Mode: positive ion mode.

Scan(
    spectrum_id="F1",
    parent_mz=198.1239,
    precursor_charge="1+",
    ions=[(60.0817, 26, "C3H10N+"), (68.0504, 5, "C4H6N+"), (86.0972, 7, "C5H12N+"), (95.0611, 100, "C5H7N2+"), (100.1126, 8, "C6H14N+ (loss of C3H2N2O2)"), (137.0464, 5), (139.0159, 7), (154.1343, 42, "C8H16N3+ (loss of CO2)"), (198.1256, 15, "C9H16N3O2+ (precursor)")]
)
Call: Tentatively Hercynine, C[N+](C)(C)C(Cc1cnc[nH]1)C(=O)[O-] (C9H15N3O2, [M+H]+). (p = 0.69). Retention 28 s.
Ranked candidates for C9H15N3O2 [M+H]+: Hercynine, C[N+](C)(C)C(Cc1cnc[nH]1)C(=O)[O-] 0.69; other 0.31

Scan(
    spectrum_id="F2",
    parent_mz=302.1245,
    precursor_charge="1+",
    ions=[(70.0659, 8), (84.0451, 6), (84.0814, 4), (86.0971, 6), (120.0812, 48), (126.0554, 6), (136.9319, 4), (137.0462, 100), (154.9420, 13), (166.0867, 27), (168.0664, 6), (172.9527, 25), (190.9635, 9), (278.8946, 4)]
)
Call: Tentative formulas, best first: C14H24NO2S2+ 0.11. Fragments with one fitting formula: 168.0664 C8H10NO3+, 126.0554 C6H8NO2+, 120.0812 C8H10N+, 86.0971 C5H12N+, 84.0451 C4H6NO+, 70.0659 C4H8N+. Possible markers: 120.0812 (phenylalanine immonium). Retention 32 s.

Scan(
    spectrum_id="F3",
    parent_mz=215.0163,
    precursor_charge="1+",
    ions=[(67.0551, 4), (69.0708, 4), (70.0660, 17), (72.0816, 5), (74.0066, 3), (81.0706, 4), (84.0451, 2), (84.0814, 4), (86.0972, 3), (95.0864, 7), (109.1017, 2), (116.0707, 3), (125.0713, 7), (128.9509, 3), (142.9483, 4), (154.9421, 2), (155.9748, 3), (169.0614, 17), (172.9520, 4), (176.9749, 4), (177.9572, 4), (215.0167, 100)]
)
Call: No annotation. Retention 29 s.

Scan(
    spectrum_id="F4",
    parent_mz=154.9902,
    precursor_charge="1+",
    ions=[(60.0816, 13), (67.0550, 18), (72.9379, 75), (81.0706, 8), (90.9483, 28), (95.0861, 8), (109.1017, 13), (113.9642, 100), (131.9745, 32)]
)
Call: Reads as inorganic or metal-containing ion. (p = 0.80). Retention 31 s.

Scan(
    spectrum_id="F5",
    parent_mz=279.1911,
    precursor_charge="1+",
    ions=[(57.0709, 6, "C4H9+"), (60.0817, 12, "C3H10N+"), (67.0552, 7, "C5H7+"), (70.0661, 5, "C4H8N+"), (81.0708, 8, "C6H9+"), (84.0452, 7, "C4H6NO+"), (95.0864, 7, "C7H11+"), (103.0397, 10, "C4H7O3+"), (149.0238, 42), (162.1129, 100, "C7H16NO3+"), (180.9048, 5), (219.0578, 7)]
)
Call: Best ion formula, uncertain: C12H27N2O5+. Another ion of the same compound would help confirm this. (p = 0.82). Retention 31 s.

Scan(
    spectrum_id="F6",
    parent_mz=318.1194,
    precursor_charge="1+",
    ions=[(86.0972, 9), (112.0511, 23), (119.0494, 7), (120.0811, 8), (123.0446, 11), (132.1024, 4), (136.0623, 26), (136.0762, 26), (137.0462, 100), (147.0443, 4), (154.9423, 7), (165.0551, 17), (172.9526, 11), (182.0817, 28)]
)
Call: Best ion formula, uncertain: C13H20NO8+. May be an in-source fragment. Retention 27 s.

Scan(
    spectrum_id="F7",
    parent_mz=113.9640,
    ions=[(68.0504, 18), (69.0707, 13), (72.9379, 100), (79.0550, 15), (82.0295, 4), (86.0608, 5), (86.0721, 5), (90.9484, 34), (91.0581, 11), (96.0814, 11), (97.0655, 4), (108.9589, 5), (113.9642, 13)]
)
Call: Probably not a sample metabolite as such: iron adduct ion, FeC2H4NO+. (p = 0.97). Retention 32 s.

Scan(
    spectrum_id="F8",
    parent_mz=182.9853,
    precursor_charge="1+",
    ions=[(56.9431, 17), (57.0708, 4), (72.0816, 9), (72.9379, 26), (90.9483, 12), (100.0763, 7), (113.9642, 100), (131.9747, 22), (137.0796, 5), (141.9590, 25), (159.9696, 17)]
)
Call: Reads as inorganic or metal-containing ion. (p = 0.80). Retention 32 s.

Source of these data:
Organism or sample type: Mus musculus
Instrument: Q Exactive Plus
Study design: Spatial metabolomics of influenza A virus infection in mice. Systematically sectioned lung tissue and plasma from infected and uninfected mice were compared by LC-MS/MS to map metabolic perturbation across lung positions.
Sample: extract: methanol-water then dichloromethane-methanol; material: lung tissue; latitude and longitude as deposited: 35.19 N, 97.44 W; health: healthy; treatment: uninfected control; method: C8 reverse phase, positive polarity, ddMS2, Q Exactive Plus
Dataset: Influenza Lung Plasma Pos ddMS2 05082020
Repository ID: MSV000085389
